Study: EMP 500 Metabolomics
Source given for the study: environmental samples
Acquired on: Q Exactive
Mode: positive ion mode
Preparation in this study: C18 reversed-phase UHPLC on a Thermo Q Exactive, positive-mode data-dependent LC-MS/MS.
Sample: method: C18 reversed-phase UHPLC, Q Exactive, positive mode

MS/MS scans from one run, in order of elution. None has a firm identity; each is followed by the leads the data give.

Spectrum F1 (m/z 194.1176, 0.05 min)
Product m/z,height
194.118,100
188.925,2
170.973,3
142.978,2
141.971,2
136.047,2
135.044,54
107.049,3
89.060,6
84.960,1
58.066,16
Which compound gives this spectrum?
C11H16NO2+; most likely C11H16NO2 as [M]+. No structure assigned. Estimated probability 0.86.
Candidates for C11H16NO2 [M]+, with the chance of each: (4-carboxyphenyl)methyl-trimethylazanium, C[N+](C)(C)Cc1ccc(C(=O)O)cc1 0.57; (3-carboxyphenyl)methyl-trimethylazanium, C[N+](C)(C)Cc1cccc(C(=O)O)c1 0.06; something else 0.37
Annotated peaks: 58.066 = C3H8N+; 107.049 = C7H7O+ loss of C4H9NO; 135.044 = C8H7O2+ loss of C3H9N; 194.118 = C11H16NO2+ precursor

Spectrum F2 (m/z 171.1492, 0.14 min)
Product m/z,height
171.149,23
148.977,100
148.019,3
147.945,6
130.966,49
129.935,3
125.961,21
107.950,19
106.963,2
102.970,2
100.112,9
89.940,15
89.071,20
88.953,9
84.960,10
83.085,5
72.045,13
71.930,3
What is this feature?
Best ion formula, uncertain: C9H19N2O+. Some main peaks are unassigned, so the spectrum may be mixed.

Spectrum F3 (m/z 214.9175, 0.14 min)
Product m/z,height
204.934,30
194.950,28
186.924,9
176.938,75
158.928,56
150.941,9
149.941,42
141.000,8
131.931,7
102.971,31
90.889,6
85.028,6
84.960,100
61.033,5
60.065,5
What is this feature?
Reads as inorganic or metal-containing ion. Estimated probability 0.80.

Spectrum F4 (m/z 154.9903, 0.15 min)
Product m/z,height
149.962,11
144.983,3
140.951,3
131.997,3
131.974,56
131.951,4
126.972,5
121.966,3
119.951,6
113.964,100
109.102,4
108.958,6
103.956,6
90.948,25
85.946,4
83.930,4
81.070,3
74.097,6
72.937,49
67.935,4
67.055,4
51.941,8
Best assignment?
Reads as inorganic or metal-containing ion. Estimated probability 0.80.

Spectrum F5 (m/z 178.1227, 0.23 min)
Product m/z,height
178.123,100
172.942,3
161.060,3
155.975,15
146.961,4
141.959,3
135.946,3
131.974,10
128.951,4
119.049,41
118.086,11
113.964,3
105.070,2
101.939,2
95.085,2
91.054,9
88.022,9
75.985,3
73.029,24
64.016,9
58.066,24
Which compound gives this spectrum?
Best ion formula, uncertain: C11H16NO+.

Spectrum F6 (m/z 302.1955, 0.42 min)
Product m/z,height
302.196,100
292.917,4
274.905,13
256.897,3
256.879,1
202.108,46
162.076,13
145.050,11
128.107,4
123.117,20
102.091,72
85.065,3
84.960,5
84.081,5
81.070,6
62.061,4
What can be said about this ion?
Tentatively CC1(C)CC(OC(=O)CCC(=O)O)CC(C)(C)N1CCO or a related isomer (C15H27NO5, [M+H]+). Estimated probability 0.50.
Candidates for C15H27NO5 [M+H]+, with the chance of each: CC1(C)CC(O)CC(C)(C)N1CCOC(=O)CCC(=O)O 0.30; CC1(C)CC(OC(=O)CCC(=O)O)CC(C)(C)N1CCO 0.30; something else 0.40
Annotated peaks: 62.061 = C2H8NO+; 81.070 = C6H9+; 84.081 = C5H10N+; 85.065 = C5H9O+; 102.091 = C5H12NO+; 123.117 = C9H15+; 128.107 = C7H14NO+; 145.050 = C6H9O4+; 162.076 = C6H12NO4+; 202.108 = C9H16NO4+; 302.196 = C15H28NO5+ precursor

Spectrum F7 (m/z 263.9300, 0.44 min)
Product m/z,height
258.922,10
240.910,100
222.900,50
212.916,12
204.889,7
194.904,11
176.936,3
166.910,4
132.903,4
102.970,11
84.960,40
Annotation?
Reads as inorganic or metal-containing ion. Estimated probability 0.80.

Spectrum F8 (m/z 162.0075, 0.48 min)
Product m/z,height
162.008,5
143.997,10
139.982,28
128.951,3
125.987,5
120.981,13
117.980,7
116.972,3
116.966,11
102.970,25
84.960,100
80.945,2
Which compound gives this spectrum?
Reads as inorganic or metal-containing ion. Estimated probability 0.80.

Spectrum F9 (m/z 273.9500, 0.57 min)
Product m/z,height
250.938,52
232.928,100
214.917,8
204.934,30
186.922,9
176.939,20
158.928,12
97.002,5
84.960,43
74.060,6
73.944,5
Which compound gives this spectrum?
Reads as inorganic or metal-containing ion. Estimated probability 0.80.

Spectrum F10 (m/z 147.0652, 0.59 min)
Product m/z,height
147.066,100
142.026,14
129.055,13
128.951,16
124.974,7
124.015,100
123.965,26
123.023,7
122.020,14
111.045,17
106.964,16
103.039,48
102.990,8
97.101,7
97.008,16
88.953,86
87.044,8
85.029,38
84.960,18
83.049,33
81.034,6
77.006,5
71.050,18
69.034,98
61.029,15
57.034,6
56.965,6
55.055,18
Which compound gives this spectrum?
The ion is C6H11O4+.

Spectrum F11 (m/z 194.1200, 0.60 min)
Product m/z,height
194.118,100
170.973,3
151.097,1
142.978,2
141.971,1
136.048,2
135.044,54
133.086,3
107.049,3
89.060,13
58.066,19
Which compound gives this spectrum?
C11H16NO2+; most likely C11H15NO2 as [M+H]+. No structure assigned. Estimated probability 0.84.
Candidates for C11H15NO2 [M+H]+, with the chance of each: Butyl 4-aminobenzoate, CCCCOC(=O)c1ccc(N)cc1 0.20; pentyl pyridine-4-carboxylate, CCCCCOC(=O)c1ccncc1 0.04; something else 0.76
Annotated peaks: 58.066 = C3H8N+; 107.049 = C7H7O+ loss of C4H9NO; 135.044 = C8H7O2+ loss of C3H9N; 194.118 = C11H16NO2+ precursor

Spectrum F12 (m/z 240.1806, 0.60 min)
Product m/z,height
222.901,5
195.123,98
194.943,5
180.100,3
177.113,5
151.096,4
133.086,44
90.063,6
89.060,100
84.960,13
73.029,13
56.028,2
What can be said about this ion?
Tentatively 3,6,9,12-Tetraoxatetradecan-1-ol, CCOCCOCCOCCOCCO (C10H22O5, [M+NH4]+). Estimated probability 0.53.
Candidates for C10H22O5 [M+NH4]+, with the chance of each: 3,6,9,12-Tetraoxatetradecan-1-ol, CCOCCOCCOCCOCCO 0.53; something else 0.47
Annotated peaks: 73.029 = C3H5O2+; 89.060 = C4H9O2+; 177.113 = C8H17O4+ loss of C2H9NO; 195.123 = C8H19O5+ loss of C2H7N

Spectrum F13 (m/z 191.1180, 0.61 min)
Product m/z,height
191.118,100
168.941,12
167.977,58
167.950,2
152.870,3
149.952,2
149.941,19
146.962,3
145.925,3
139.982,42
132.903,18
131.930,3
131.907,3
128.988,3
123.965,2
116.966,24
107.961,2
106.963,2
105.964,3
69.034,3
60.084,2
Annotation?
Best ion formula, uncertain: C11H15N2O+. Another ion of the same compound would help confirm this. Some main peaks are unassigned, so the spectrum may be mixed.

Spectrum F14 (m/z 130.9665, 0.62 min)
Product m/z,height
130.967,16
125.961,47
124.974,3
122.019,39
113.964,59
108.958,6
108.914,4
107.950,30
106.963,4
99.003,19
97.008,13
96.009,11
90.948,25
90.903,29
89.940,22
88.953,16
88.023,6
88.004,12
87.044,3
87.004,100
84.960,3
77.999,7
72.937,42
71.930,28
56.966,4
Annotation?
Probably not a sample metabolite as such: iron adduct ion, FeC2H5NO2+. Estimated probability 0.97.

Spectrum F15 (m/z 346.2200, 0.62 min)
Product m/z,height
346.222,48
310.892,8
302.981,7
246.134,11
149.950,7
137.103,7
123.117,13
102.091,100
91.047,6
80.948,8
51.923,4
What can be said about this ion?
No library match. Tentative formulas, best first: C21H32NOS+ 0.11. Fragments with one fitting formula: 123.117 C9H15+.

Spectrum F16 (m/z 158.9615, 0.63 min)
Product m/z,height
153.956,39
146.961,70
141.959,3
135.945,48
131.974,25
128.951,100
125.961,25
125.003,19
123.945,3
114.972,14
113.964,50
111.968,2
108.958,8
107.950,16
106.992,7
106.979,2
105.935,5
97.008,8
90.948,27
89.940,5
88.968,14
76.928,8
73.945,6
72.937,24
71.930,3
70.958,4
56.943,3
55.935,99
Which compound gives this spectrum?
Reads as inorganic or metal-containing ion. Estimated probability 0.80.

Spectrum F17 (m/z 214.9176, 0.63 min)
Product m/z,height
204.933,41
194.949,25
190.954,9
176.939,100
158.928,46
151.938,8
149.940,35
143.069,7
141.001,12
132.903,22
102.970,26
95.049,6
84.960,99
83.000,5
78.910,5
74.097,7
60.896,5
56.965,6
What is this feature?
Reads as inorganic or metal-containing ion. Estimated probability 0.80.

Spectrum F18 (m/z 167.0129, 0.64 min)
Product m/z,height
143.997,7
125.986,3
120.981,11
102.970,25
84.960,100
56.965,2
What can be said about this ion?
Reads as inorganic or metal-containing ion. Estimated probability 0.80.

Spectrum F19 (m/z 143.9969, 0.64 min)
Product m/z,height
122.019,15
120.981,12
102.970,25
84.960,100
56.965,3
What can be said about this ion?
Reads as inorganic or metal-containing ion. Estimated probability 0.80.
